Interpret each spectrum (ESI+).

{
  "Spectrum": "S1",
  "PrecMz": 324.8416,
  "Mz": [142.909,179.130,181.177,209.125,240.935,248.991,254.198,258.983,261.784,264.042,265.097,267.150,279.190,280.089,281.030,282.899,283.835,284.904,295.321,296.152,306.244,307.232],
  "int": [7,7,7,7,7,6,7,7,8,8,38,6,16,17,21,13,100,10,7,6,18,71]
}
Reads as inorganic or metal-containing ion. This scan alone may not settle the call. Confidence 0.78. Retention 0.3 min.

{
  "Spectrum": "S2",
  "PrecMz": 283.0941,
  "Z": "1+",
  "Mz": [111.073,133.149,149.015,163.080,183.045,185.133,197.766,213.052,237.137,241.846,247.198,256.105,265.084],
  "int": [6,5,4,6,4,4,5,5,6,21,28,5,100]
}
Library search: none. Ranked ion formulas (unconfirmed): C10H20O7P+ (26% of fragment height). Losses from the precursor: H2O to 265.084. Retention 0.3 min.

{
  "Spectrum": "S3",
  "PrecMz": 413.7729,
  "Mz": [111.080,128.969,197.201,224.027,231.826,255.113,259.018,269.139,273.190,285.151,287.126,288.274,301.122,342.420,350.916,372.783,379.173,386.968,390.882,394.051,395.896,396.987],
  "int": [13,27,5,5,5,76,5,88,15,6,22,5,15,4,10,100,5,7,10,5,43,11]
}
Reads as inorganic or metal-containing ion. This scan alone may not settle the call. Confidence 0.78. Retention 0.4 min.

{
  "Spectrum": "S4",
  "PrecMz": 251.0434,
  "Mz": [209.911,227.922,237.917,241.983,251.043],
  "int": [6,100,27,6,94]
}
Reads as inorganic or metal-containing ion. Confidence 0.80. Retention 1.6 min.

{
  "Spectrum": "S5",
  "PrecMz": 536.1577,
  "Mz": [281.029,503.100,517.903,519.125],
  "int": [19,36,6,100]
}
Reads as siloxane background ion. This scan alone may not settle the call. Confidence 0.93. Retention 0.5 min.

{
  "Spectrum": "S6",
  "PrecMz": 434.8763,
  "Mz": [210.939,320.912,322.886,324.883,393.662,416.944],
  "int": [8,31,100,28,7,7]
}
Reads as inorganic or metal-containing ion. Confidence 0.65. Retention 1.7 min.

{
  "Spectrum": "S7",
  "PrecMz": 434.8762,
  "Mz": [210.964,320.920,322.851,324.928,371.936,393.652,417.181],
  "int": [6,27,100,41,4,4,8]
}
Reads as inorganic or metal-containing ion. Confidence 0.65. Retention 0.7 min.

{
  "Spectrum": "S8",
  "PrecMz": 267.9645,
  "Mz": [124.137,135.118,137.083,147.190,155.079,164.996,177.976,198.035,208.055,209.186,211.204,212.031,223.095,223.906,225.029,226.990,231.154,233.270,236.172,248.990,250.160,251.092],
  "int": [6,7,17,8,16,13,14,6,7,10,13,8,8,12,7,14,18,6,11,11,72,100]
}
Reads as inorganic or metal-containing ion. This scan alone may not settle the call. Confidence 0.78. Retention 1.2 min.

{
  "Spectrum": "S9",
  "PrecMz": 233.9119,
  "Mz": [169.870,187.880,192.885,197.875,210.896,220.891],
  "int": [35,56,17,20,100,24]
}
Reads as inorganic or metal-containing ion. Confidence 0.80. Retention 1.4 min.

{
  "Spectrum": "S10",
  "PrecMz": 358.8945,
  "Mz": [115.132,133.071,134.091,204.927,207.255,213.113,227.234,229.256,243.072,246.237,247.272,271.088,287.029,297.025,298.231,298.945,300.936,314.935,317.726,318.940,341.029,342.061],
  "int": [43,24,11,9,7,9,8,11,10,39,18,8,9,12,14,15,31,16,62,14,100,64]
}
Reads as inorganic or metal-containing ion. This scan alone may not settle the call. Confidence 0.78. Retention 1.8 min.

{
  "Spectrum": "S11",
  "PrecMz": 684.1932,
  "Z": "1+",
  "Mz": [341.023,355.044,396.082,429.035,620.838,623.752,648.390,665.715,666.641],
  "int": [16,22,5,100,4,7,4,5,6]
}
Reads as siloxane background ion. This scan alone may not settle the call. Confidence 0.93. Retention 0.7 min.

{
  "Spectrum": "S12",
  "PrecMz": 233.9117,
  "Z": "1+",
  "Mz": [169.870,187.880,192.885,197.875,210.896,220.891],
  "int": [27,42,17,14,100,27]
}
Reads as inorganic or metal-containing ion. Confidence 0.80. Retention 0.4 min.

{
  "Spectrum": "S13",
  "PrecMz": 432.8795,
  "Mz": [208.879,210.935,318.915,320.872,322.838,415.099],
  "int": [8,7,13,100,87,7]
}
Reads as inorganic or metal-containing ion. This scan alone may not settle the call. Confidence 0.78. Retention 1.1 min.

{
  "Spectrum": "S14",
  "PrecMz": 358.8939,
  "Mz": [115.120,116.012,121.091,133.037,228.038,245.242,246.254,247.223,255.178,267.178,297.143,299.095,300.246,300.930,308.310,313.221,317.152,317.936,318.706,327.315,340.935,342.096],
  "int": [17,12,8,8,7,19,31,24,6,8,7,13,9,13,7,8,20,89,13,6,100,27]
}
Reads as inorganic or metal-containing ion. This scan alone may not settle the call. Confidence 0.78. Retention 0.7 min.

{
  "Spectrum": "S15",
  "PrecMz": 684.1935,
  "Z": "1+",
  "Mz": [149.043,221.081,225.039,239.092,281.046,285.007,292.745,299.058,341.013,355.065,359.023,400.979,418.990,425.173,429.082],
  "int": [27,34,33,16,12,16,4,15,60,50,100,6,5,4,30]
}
Reads as siloxane background ion. Confidence 0.95. Retention 1.7 min.

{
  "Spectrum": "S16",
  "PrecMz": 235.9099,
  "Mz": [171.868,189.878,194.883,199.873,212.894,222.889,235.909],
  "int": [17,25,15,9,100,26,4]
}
Reads as inorganic or metal-containing ion. Confidence 0.80. Retention 0.8 min.

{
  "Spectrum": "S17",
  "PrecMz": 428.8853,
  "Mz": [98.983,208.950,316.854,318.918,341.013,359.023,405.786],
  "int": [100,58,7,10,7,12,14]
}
Reads as inorganic or metal-containing ion. Confidence 0.80. Retention 1.2 min.

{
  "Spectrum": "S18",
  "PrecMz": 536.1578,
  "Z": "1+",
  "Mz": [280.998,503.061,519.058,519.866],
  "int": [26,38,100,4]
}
Reads as siloxane background ion. This scan alone may not settle the call. Confidence 0.93. Retention 1.6 min.

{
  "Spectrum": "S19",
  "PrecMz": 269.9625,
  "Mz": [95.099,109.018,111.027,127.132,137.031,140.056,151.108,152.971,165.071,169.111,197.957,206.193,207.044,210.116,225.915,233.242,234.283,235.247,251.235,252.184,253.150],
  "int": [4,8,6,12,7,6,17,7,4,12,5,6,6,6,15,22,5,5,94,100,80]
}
Reads as inorganic or metal-containing ion. This scan alone may not settle the call. Confidence 0.78. Retention 1.3 min.

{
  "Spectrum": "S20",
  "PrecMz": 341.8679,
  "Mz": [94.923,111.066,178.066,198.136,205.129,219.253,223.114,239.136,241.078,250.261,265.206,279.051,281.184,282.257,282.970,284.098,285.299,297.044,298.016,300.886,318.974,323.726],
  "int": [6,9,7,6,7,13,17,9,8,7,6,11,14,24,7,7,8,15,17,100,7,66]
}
Reads as inorganic or metal-containing ion. This scan alone may not settle the call. Confidence 0.78. Retention 0.8 min.

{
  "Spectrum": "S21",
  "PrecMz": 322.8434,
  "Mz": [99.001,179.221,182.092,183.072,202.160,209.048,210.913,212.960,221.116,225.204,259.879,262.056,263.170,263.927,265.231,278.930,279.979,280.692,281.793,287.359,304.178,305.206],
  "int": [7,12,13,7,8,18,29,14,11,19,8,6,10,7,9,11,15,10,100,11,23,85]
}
Reads as inorganic or metal-containing ion. This scan alone may not settle the call. Confidence 0.78. Retention 0.4 min.

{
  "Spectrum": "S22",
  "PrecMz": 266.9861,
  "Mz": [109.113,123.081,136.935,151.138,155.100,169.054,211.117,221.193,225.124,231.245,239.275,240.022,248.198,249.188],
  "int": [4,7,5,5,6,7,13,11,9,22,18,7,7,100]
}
Reads as inorganic or metal-containing ion. This scan alone may not settle the call. Confidence 0.78. Retention 1.2 min.

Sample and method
Organism: Homo sapiens
Mass spectrometer: LTQ Orbitrap Velos
Study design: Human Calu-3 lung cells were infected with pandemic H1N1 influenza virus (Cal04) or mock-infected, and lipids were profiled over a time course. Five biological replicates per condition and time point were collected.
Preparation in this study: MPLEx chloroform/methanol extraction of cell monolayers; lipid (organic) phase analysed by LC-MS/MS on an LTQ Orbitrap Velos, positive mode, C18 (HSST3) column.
Sample metadata: treatment: mock infection; material: cultured lung cells, lipid extract; strain: Calu-3; extract: MPLEx chloroform/methanol, organic phase (lipids); time: 12 h; method: lipidomics LC-MS/MS, positive mode, C18 column, LTQ Orbitrap Velos
Data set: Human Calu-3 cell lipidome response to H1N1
Tags: omics, lipidomics, H7N9
